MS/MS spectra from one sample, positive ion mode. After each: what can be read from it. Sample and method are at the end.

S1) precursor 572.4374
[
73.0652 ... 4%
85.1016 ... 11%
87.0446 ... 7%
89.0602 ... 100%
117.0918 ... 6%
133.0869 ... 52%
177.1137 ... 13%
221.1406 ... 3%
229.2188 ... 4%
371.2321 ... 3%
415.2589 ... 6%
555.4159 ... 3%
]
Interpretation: Tentatively CCCCCCCCCCOCCOCCOCCOCCOCCOCCOCCOCCOCCO or a related isomer (C28H58O10, [M+NH4]+). Class: Organooxygen compounds. Observed at 10.2 min.
Possible structures for C28H58O10 [M+NH4]+ (probability): CCCCCCCCCCOCCOCCOCCOCCOCCOCCOCCOCCOCCO (0.52); CC(C)CCCCCCCOCCOCCOCCOCCOCCOCCOCCOCCOCCO (0.04); none of these (0.44)

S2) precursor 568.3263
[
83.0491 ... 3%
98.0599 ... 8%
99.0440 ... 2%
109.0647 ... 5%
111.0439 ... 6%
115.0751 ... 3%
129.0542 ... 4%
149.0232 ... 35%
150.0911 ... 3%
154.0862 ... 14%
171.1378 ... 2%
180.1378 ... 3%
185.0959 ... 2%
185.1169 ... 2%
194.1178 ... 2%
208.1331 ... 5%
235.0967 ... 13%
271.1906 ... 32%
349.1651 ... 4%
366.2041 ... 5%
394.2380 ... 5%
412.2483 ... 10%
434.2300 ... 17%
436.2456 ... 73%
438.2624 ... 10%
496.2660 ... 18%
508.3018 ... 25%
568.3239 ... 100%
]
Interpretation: By mass alone: 154.0862 C8H12NO2+, 111.0439 C6H7O2+, 98.0599 C5H8NO+. Tentative formulas, best first: C31H47NNaO7+ (score 0.10, explains 100%). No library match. Observed at 10.3 min.

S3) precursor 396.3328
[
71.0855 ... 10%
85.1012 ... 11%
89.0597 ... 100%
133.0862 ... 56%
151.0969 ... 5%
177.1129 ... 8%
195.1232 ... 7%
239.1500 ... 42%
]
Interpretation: Assigned ions: 195.1232 C8H19O5+, 177.1129 C8H17O4+, 133.0862 C6H13O3+, 89.0597 C4H9O2+, 85.1012 C6H13+, 71.0855 C5H11+. Tentatively 2-[2-[2-[2-(2-decoxyethoxy)ethoxy]ethoxy]ethoxy]ethanol, CCCCCCCCCCOCCOCCOCCOCCOCCO or a related isomer (C20H42O6, [M+NH4]+). Class: Organooxygen compounds. Observed at 10.2 min.
Possible structures for C20H42O6 [M+NH4]+ (probability): 2-[2-[2-[2-(2-decoxyethoxy)ethoxy]ethoxy]ethoxy]ethanol, CCCCCCCCCCOCCOCCOCCOCCOCCO (0.56); CCCCC(C)CCCCOCCOCCOCCOCCOCCO (0.06); CCCCCC(CCC)COCCOCCOCCOCCOCCO (0.04); none of these (0.34)

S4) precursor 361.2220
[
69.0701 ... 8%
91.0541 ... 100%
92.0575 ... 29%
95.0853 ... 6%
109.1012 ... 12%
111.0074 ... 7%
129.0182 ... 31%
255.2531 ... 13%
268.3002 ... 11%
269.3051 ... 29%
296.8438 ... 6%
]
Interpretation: Likely Tributyl citrate, CCCCOC(=O)CC(O)(CC(=O)OCCCC)C(=O)OCCCC (C18H32O7, [M+H]+). Class: Carboxylic acids and derivatives. This ion alone may not settle the call. Observed at 10.3 min.

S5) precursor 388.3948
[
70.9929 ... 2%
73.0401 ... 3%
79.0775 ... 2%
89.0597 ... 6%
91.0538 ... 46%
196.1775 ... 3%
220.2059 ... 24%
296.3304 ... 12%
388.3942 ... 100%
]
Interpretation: Likely N-Benzyldimethylstearyl ammonium, CCCCCCCCCCCCCCCCCC[N+](C)(C)Cc1ccccc1 or a close isomer (C27H50N, [M]+). Class: Benzene and substituted derivatives. Observed at 10.3 min.
Possible structures for C27H50N [M]+ (probability): N-Benzyldimethylstearyl ammonium, CCCCCCCCCCCCCCCCCC[N+](C)(C)Cc1ccccc1 (0.83); none of these (0.17)

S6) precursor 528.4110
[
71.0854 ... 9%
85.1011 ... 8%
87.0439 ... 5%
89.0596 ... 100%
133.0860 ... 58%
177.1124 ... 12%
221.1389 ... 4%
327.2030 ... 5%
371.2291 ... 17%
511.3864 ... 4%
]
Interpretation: Tentatively CCCCCCCCCCOCCOCCOCCOCCOCCOCCOCCOCCO or a related isomer (C26H54O9, [M+NH4]+). Class: Organooxygen compounds. Observed at 10.2 min.
Possible structures for C26H54O9 [M+NH4]+ (probability): CCCCCCCCCCOCCOCCOCCOCCOCCOCCOCCOCCO (0.69); none of these (0.31)

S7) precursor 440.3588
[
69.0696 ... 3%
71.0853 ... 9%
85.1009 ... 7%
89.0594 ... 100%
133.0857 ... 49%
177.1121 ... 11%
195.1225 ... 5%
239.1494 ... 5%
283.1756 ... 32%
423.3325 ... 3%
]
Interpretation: Tentatively CCCCCCCCCCOCCOCCOCCOCCOCCOCCO or a related isomer (C22H46O7, [M+NH4]+). Class: Organooxygen compounds. Observed at 10.2 min.
Possible structures for C22H46O7 [M+NH4]+ (probability): CCCCCCCCCCOCCOCCOCCOCCOCCOCCO (0.62); CC(C)CCCCCCCOCCOCCOCCOCCOCCOCCO (0.06); none of these (0.32)

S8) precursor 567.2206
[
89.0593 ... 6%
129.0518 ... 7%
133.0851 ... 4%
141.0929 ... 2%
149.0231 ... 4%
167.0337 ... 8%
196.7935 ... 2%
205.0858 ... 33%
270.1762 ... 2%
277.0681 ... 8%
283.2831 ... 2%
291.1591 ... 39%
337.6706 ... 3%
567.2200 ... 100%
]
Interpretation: Fragment formulas: 291.1591 C17H23O4+, 277.0681 C12H14NaO6+, 205.0858 C12H13O3+. C29H36NaO10+; most likely C29H36O10 as [M+Na]+. No structure assigned. Observed at 10.2 min.

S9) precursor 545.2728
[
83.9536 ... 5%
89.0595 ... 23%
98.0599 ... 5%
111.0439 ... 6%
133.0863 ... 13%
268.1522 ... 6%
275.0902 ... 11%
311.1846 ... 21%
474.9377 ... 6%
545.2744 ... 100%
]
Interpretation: By mass alone: 133.0863 C6H13O3+, 111.0439 C6H7O2+, 89.0595 C4H9O2+. Formula: undetermined. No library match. Observed at 10.3 min.

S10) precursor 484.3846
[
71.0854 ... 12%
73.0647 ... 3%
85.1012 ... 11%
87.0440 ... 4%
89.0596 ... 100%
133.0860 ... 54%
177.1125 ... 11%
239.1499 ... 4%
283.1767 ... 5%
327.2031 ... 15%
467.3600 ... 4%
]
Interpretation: Tentatively CCCCCCCCCCOCCOCCOCCOCCOCCOCCOCCO or a related isomer (C24H50O8, [M+NH4]+). Observed at 10.2 min.
Possible structures for C24H50O8 [M+NH4]+ (probability): CCCCCCCCCCOCCOCCOCCOCCOCCOCCOCCO (0.67); none of these (0.33)

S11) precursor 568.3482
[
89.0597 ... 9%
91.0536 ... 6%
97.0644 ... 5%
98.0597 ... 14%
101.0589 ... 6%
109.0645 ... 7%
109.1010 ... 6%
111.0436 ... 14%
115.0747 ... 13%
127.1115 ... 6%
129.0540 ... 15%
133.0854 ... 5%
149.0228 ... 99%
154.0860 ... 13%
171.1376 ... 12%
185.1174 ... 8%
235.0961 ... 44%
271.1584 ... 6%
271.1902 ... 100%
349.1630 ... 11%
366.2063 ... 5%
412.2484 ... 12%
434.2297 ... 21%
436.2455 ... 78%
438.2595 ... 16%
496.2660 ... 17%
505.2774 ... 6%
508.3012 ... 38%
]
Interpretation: By mass alone: 154.0860 C8H12NO2+, 98.0597 C5H8NO+, 89.0597 C4H9O2+. Tentative formulas, best first: C30H50NO9+ (score 0.58, explains 85%). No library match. Observed at 10.3 min.

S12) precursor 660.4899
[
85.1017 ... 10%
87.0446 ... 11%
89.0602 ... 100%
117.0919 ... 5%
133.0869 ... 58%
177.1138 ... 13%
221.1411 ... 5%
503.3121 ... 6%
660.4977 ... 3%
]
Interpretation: C32H70NO12+; most likely C32H66O12 as [M+NH4]+. No structure assigned. Class: Organooxygen compounds. This scan alone may not settle the call. Observed at 10.1 min.
Possible structures for C32H66O12 [M+NH4]+ (probability): CCCCCCCCCCOCCOCCOCCOCCOCCOCCOCCOCCOCCOCCOCCO (0.38); none of these (0.62)

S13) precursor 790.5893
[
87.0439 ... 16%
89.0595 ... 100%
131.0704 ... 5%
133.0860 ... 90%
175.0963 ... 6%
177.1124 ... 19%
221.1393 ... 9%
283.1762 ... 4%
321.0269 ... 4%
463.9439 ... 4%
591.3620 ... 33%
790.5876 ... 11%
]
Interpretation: Peaks explained: 177.1124 C8H17O4+, 133.0860 C6H13O3+, 89.0595 C4H9O2+. C39H84NO14+; most likely C39H80O14 as [M+NH4]+. No structure assigned. Class: Organooxygen compounds. Observed at 10.3 min.
Possible structures for C39H80O14 [M+NH4]+ (probability): CCCCCCCCCCCCCOCCOCCOCCOCCOCCOCCOCCOCCOCCOCCOCCOCCOCCO (0.30); CCCCCCCCCCCC(C)OCCOCCOCCOCCOCCOCCOCCOCCOCCOCCOCCOCCOCCO (in silico) (0.04); CC(C)CCCCCCCCCCOCCOCCOCCOCCOCCOCCOCCOCCOCCOCCOCCOCCOCCO (0.04); none of these (0.62)

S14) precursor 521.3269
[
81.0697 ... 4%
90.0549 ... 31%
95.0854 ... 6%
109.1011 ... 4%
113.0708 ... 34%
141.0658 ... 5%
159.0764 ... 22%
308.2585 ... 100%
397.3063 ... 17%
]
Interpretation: C25H49N2O7S+; most likely C25H48N2O7S as [M+H]+. No structure assigned. This scan alone may not settle the call. Observed at 10.3 min.
Possible structures for C25H48N2O7S [M+H]+ (probability): CCCCCCCCCCCCCCCC(=O)NC(CSCC(O)CO)C(=O)NC(CO)C(=O)O (0.34); CCCCCCCCCCCCCCCC(=O)OC(CO)CSCC(N)C(=O)NC(CO)C(=O)O (0.05); CCCCCCCCCCCCCCCC(=O)OCC(O)CSCC(N)C(=O)NC(CO)C(=O)O (0.05); none of these (0.56)

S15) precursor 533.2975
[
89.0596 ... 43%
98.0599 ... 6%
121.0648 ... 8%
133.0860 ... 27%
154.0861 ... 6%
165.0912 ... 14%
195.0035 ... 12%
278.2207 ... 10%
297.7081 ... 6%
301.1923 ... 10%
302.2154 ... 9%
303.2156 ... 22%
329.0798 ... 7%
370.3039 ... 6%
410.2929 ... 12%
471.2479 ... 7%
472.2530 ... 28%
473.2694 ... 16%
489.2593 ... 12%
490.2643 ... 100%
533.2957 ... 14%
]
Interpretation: By mass alone: 165.0912 C10H13O2+, 133.0860 C6H13O3+, 89.0596 C4H9O2+. Formula: undetermined. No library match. Observed at 10.2 min.

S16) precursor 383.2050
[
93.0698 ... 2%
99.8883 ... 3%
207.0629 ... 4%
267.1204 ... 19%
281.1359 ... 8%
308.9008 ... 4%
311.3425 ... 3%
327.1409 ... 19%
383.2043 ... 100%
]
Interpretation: Precursor loses C4H8 to 327.1409. Likely Tributyl citrate, CCCCOC(=O)CC(O)(CC(=O)OCCCC)C(=O)OCCCC (C18H32O7, [M+Na]+). Class: Carboxylic acids and derivatives. Observed at 10.3 min.
Possible structures for C18H32O7 [M+Na]+ (probability): Tributyl citrate, CCCCOC(=O)CC(O)(CC(=O)OCCCC)C(=O)OCCCC (0.85); tris(2-methylpropyl) 2-hydroxypropane-1,2,3-tricarboxylate, CC(C)COC(=O)CC(O)(CC(=O)OCC(C)C)C(=O)OCC(C)C (0.06); none of these (0.09)

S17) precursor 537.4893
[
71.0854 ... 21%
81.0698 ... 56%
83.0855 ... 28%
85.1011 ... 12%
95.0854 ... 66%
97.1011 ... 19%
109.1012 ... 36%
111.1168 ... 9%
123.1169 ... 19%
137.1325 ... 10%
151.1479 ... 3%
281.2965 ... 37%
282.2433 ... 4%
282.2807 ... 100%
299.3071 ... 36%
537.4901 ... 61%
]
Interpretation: By mass alone: 109.1012 C8H13+, 95.0854 C7H11+, 81.0698 C6H9+. Formula: undetermined. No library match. Observed at 10.3 min.

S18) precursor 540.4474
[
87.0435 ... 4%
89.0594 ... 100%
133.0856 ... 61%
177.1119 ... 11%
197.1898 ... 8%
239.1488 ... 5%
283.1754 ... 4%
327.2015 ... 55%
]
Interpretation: Main product ions: 327.2015 C14H31O8+, 197.1898 C13H25O+. Tentatively CCCCCCCCCCCCCCOCCOCCOCCOCCOCCOCCOCCO or a related isomer (C28H58O8, [M+NH4]+). Class: Organooxygen compounds. Observed at 10.2 min.
Possible structures for C28H58O8 [M+NH4]+ (probability): CCCCCCCCCCCCCCOCCOCCOCCOCCOCCOCCOCCO (0.60); none of these (0.40)

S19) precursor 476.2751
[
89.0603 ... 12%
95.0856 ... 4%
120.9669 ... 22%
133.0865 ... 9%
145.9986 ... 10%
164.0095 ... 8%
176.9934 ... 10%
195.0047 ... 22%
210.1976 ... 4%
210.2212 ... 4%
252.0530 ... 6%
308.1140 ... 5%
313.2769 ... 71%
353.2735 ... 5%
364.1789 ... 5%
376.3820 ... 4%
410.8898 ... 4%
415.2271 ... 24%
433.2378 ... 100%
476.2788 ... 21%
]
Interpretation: The ion is C21H44NNaO7P+. This scan alone may not settle the call. Much of the strong signal is not assigned to this ion. Observed at 10.3 min.

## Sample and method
Organism or sample type: Burkholderia
Acquired on: Orbitrap ID-X
Study design: Lasso peptide biosynthetic gene clusters were expressed in heterologous hosts (Burkholderia, Escherichia coli, Streptomyces coelicolor). Cultures were grown in different media and extracted with several methods, with empty-vector strains as controls.
Medium: M9
Method: Orbitrap ID-X LC-MS/MS
Extract: butanol
Study: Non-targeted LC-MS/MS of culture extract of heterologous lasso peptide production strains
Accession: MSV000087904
